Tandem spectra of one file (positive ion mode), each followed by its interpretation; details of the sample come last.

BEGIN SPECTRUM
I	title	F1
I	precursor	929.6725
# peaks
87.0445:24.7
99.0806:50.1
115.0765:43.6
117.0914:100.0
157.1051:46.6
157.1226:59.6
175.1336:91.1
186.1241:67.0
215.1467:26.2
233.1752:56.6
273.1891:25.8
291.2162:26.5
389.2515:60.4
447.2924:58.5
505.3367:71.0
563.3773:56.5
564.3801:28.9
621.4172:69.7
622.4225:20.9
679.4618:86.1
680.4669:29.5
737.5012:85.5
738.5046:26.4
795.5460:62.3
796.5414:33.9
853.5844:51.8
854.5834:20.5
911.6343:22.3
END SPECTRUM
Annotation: Small ions: 87.0445 C4H7O2+. Retention 649 s.

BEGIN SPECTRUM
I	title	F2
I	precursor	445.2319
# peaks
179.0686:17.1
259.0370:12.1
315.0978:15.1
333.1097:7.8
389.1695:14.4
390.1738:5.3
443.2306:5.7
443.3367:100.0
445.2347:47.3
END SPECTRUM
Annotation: Ion formula probably C20H39NaO7P+. Retention 653 s.

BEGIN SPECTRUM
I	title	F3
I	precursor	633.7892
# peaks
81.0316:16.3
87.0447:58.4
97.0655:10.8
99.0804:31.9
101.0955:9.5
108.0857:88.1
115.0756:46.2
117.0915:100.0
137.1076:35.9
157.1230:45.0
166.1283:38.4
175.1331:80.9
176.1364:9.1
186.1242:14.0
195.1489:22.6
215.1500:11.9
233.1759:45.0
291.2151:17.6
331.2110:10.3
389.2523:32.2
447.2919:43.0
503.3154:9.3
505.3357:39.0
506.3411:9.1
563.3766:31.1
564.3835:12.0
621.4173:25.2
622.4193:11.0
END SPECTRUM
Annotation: Small ions: 87.0447 C4H7O2+. Retention 661 s.

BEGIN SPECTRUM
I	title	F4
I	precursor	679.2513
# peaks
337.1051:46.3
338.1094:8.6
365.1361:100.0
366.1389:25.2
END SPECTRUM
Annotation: Tentative formulas, best first: C40H39O10+ (score 0.14, explains 100%). Retention 664 s.

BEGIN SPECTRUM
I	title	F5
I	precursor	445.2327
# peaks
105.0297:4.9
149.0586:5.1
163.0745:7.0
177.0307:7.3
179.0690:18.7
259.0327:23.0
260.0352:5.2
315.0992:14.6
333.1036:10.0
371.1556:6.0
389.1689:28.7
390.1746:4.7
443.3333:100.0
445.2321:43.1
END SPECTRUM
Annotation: Ion formula probably C20H39NaO7P+. Retention 666 s.

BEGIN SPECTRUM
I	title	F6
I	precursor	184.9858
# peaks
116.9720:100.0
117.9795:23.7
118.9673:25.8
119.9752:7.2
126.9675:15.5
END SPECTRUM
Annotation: Likely inorganic or metal-containing ion. Retention 672 s.

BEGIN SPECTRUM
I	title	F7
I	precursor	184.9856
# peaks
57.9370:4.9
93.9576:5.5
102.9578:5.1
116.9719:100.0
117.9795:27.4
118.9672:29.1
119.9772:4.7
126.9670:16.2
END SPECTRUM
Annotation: Likely inorganic or metal-containing ion. Retention 680 s.

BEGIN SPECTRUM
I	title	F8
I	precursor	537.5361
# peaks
226.8953:4.1
281.2957:18.6 C18H37N2+
282.2799:100.0 C18H36NO+
283.2846:14.8
299.3065:22.8 C18H39N2O+
300.3104:4.6
318.7963:7.2
336.8024:9.9
354.8129:7.0
363.7867:4.9
381.8008:19.1
408.7880:4.0
415.8044:4.2
426.7979:13.8
444.8080:5.5
471.7954:6.6
489.8077:9.3
END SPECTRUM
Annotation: [M+H]+ of C34H68N2O2; a weak lead is N-[2-(hexadecanoylamino)ethyl]hexadecanamide, CCCCCCCCCCCCCCCC(=O)NCCNC(=O)CCCCCCCCCCCCCCC or something close to it. Likely class: Fatty Acyls. Retention 682 s.
Chance of each structure for C34H68N2O2 [M+H]+: N-[2-(hexadecanoylamino)ethyl]hexadecanamide, CCCCCCCCCCCCCCCC(=O)NCCNC(=O)CCCCCCCCCCCCCCC 66%; other 34%

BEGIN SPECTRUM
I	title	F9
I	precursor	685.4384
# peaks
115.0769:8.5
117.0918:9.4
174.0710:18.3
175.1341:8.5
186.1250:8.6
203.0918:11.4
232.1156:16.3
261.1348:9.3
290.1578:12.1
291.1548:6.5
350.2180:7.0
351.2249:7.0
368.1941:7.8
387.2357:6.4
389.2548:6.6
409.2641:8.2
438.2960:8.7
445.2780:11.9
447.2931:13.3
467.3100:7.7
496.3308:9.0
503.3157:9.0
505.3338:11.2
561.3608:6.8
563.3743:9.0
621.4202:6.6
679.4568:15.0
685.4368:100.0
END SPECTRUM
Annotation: Ion formula probably C42H63NaO4P+. Another ion of the same compound would help confirm this. Retention 683 s.

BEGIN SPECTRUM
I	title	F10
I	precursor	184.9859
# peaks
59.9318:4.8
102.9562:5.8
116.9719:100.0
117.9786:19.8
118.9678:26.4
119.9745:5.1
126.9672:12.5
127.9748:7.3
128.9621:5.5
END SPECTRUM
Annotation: Likely inorganic or metal-containing ion. Retention 685 s.

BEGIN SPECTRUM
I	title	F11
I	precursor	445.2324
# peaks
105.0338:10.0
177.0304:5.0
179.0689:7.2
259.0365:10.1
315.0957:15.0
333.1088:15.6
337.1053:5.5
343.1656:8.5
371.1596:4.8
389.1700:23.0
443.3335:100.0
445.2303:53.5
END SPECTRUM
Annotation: Ion formula probably C20H39NaO7P+. Retention 698 s.

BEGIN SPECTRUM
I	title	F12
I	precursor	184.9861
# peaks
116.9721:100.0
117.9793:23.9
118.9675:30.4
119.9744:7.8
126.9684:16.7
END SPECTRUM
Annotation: Likely inorganic or metal-containing ion. Retention 718 s.

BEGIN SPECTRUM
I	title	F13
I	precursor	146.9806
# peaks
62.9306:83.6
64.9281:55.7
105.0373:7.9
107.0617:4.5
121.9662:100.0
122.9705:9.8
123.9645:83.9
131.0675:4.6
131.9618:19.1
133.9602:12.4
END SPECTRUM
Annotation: Likely inorganic or metal-containing ion. Retention 732 s.

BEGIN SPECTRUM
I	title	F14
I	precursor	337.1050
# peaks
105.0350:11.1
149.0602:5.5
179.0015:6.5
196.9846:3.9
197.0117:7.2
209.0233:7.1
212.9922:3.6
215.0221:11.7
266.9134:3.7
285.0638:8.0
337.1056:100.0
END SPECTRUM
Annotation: Ion formula probably C18H18NaO5+. Retention 740 s.

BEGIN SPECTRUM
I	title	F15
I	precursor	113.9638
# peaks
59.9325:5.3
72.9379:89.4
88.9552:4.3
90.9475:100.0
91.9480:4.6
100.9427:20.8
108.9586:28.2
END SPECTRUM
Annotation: Likely inorganic or metal-containing ion. Retention 745 s.

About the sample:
Organism or sample type: Homo sapiens
MS platform: maXis
Preparation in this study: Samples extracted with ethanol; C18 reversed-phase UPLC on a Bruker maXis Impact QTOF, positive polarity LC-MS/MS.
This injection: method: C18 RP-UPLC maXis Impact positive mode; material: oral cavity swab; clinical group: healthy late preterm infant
